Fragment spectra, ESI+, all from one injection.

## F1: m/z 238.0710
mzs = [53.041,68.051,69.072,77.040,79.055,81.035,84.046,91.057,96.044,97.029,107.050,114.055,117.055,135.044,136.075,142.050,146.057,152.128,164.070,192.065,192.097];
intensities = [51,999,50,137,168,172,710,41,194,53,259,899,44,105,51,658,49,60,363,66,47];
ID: Composition C11H12NO5+; not identified further. It comes off at 177 s.
Annotated peaks: m/z 77.040 C6H5+ | m/z 79.055 C6H7+ | m/z 96.044 C5H6NO+ | m/z 97.029 C5H5O2+ | m/z 107.050 C7H7O+ | m/z 114.055 C5H8NO2+ | m/z 117.055 C5H9O3+ | m/z 135.044 C8H7O2+ | m/z 136.075 C8H10NO+ | m/z 142.050 C6H8NO3+ (loss of C5H4O2) | m/z 164.070 C9H10NO2+ (loss of C2H2O3) | m/z 192.065 C10H10NO3+ (loss of CH2O2)

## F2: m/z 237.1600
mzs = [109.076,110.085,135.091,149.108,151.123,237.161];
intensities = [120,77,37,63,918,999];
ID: Tentative composition C13H21N2O2+. It comes off at 175 s.
Annotated peaks: m/z 109.076 C6H9N2+ | m/z 135.091 C8H11N2+ | m/z 149.108 C9H13N2+ (loss of C4H8O2) | m/z 151.123 C9H15N2+ (loss of C4H6O2) | m/z 237.161 precursor

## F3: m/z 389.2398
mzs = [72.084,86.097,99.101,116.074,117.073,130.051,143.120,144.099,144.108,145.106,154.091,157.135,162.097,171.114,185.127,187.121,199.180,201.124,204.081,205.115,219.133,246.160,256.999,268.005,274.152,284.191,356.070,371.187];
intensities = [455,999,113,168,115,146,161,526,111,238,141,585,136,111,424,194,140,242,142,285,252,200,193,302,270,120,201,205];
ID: By mass alone: 157.135 C8H17N2O+, 130.051 C5H8NO3+, 86.097 C5H12N+. It comes off at 175 s.

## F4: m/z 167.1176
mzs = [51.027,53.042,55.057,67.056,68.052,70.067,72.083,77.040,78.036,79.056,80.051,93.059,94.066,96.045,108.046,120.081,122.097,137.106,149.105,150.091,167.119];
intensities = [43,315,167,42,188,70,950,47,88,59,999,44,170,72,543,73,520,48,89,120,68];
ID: Tentative composition C9H15N2O+. Possibly formed in the source. Some main peaks are unassigned, so the spectrum may be mixed. It comes off at 176 s.

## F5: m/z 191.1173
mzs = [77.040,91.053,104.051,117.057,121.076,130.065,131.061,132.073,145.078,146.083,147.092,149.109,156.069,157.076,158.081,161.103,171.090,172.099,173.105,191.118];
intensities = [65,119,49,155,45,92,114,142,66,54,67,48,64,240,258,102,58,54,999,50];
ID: Composition C11H15N2O+; not identified further. Another ion of the same compound would help confirm this. It comes off at 175 s.

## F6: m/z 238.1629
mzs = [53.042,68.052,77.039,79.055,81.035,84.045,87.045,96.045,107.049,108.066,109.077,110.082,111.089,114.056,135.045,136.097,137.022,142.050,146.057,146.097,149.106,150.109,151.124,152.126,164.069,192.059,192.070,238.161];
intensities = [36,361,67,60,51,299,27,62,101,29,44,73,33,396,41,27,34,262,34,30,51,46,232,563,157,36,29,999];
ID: Tentative composition C13H21N2O2+. What was isolated is the M+1 isotope of that ion. It comes off at 174 s.

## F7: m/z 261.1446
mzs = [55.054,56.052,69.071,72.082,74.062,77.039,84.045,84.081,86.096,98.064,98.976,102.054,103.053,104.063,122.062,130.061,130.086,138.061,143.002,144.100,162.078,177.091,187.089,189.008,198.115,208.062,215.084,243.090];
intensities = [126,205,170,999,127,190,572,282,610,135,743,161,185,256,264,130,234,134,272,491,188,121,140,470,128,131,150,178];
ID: By mass alone: 86.096 C5H12N+, 84.081 C5H10N+, 84.045 C4H6NO+, 77.039 C6H5+, 72.082 C4H10N+, 55.054 C4H7+. It comes off at 178 s.

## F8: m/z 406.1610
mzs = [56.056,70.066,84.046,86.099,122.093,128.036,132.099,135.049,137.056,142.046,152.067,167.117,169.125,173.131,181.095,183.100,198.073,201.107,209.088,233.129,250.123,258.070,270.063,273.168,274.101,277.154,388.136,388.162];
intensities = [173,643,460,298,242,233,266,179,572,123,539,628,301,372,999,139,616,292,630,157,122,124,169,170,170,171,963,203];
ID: By mass alone: 70.066 C4H8N+. It comes off at 176 s.

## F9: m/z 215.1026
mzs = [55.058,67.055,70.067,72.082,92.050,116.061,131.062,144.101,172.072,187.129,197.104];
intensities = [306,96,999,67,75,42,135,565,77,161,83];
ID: Tentative composition C9H15N2O4+. This spectrum alone may not be enough to confirm it. Some main peaks are unassigned, so the spectrum may be mixed. It comes off at 175 s.

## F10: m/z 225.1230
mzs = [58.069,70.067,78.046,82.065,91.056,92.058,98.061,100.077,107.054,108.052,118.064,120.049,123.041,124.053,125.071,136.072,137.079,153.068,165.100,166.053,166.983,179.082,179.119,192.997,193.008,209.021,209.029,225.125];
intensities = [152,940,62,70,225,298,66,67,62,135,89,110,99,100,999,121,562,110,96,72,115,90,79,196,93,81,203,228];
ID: C11H17N2O3+; most likely C11H16N2O3 as [M+H]+. No structure assigned. It comes off at 177 s.

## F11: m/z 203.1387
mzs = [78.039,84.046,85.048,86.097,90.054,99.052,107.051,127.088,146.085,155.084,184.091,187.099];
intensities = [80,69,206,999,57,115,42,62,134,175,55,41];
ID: C9H19N2O3+; most likely C9H18N2O3 as [M+H]+. No structure assigned. It comes off at 177 s.
Annotated peaks: m/z 86.097 C5H12N+ | m/z 127.088 C6H11N2O+ (loss of C3H8O2)
Candidates for C9H18N2O3 [M+H]+, with the chance of each: Leu-ala, CC(C)CC(N)C(=O)NC(C)C(=O)O: 13% | Ala-Ile, CCC(C)C(NC(=O)C(C)N)C(=O)O: 5% | 2-[[(2S)-2-aminohexanoyl]amino]propanoic acid, CCCCC(N)C(=O)NC(C)C(=O)O: 4% | CC(C)CNCC(=O)NC(C)C(=O)O (in silico): 3% | none of these: 75%

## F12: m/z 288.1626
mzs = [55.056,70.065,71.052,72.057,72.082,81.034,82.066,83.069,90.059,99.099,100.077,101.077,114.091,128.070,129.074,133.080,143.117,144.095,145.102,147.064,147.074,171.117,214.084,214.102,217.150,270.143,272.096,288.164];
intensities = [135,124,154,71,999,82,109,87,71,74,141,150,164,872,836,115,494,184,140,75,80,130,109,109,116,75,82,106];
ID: By mass alone: 100.077 C5H10NO+, 82.066 C5H8N+, 81.034 C5H5O+, 70.065 C4H8N+. It comes off at 175 s.

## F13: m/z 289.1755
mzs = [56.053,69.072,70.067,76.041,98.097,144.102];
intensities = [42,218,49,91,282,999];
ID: Tentative formulas, best first: C13H25N2O5+ (score 0.71, explains 41%). If right, neutral C13H24N2O5, [M+H]+. If C13H25N2O5+: assigned ions: 144.102 C7H14NO2+, 98.097 C6H12N+. It comes off at 174 s.

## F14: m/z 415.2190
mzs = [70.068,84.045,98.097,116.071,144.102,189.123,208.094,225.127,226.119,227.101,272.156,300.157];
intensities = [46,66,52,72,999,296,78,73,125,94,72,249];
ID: By mass alone: 116.071 C5H10NO2+, 98.097 C6H12N+, 84.045 C4H6NO+. It comes off at 178 s.

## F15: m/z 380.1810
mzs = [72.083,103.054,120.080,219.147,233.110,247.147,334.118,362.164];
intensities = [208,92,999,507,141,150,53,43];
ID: [M+H]+ of C18H25N3O6; a weak lead is Val-Phe-Asp, CC(C)C(N)C(=O)NC(Cc1ccccc1)C(=O)NC(CC(=O)O)C(=O)O or something close to it. It comes off at 177 s.
Annotated peaks: m/z 103.054 C8H7+ | m/z 120.080 C8H10N+
Candidates for C18H25N3O6 [M+H]+, with the chance of each: Val-Phe-Asp, CC(C)C(N)C(=O)NC(Cc1ccccc1)C(=O)NC(CC(=O)O)C(=O)O: 59% | none of these: 41%

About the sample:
Source given for the study: vinegar
Mass spectrometer: Agilent 5977B,  TripleTOF5600
Material: commercial vinegar
Data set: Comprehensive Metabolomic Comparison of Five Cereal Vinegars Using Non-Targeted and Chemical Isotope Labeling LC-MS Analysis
Tags: GC-MS, LC-MS
